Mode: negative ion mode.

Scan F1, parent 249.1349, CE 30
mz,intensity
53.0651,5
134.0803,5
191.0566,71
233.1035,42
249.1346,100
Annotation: Assigned ions: 233.1035 C10H17O6-, 191.0566 C7H11O6-. Ion formula probably C11H21O6-. (p = 0.52). RT 334 s.

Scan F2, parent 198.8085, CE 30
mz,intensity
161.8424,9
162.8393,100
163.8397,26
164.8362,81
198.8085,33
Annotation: Reads as inorganic or metal-containing ion. (p = 0.80). RT 362 s.

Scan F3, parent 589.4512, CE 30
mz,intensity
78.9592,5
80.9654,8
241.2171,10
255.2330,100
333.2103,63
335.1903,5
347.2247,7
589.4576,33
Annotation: Tentative formulas, best first: C33H65O6S- (score 0.21, explains 63%); C35H62N2O3P- (score 0.16, explains 62%). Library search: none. RT 385 s.

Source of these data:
Sample origin: Lacticaseibacillus casei
Instrument: Thermo Orbitrap Exploris 120
Study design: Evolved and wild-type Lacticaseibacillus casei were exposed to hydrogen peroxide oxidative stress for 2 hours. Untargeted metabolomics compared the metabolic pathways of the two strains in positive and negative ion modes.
Time: 2 hours
Medium: MRS
Genotype: evolved strain
Material: bacterial cells
Method: negative ion mode, reversed phase
Dose: 1.5 mM
Treatment: hydrogen peroxide oxidative stress
Project: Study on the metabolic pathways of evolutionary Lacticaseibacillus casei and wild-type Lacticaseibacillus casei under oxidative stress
